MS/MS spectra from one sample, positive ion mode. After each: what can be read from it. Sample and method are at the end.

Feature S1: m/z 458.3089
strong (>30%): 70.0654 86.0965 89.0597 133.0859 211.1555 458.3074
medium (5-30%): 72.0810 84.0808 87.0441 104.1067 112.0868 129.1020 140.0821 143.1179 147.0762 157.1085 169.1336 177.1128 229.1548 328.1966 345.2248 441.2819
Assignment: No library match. No formula scored well. Precursor loses NH3 to 441.2819. Low-mass fragments fit 169.1336 C9H17N2O+, 157.1085 C6H13N4O+, 147.0762 C5H11N2O3+, 143.1179 C7H15N2O+, 129.1020 C6H13N2O+, 112.0868 C5H10N3+, 104.1067 C5H14NO+, 89.0597 C4H9O2+, 87.0441 C4H7O2+, 86.0965 C5H12N+, 84.0808 C5H10N+, 72.0810 C4H10N+, 70.0654 C4H8N+. It comes off at 93 s.

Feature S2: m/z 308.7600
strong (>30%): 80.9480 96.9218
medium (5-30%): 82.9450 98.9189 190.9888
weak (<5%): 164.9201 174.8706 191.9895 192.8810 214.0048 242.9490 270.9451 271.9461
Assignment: Reads as inorganic or metal-containing ion. It comes off at 18 s.

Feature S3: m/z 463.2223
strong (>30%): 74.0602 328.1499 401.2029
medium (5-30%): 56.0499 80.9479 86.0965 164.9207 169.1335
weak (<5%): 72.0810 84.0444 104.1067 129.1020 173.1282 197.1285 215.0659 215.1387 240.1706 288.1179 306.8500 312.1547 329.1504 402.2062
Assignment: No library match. Formula candidates: C19H35N4O7S+, score 0.10. Low-mass fragments fit 169.1335 C9H17N2O+, 86.0965 C5H12N+, 74.0602 C3H8NO+, 56.0499 C3H6N+. It comes off at 28 s.

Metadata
Source given for the study: environmental samples
Instrument: Q Exactive
Preparation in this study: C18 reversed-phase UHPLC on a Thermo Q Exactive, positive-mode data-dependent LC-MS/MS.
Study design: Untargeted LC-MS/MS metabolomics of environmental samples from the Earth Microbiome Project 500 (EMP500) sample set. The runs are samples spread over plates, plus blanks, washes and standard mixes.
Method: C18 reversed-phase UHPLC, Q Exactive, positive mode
Study: EMP 500 Metabolomics
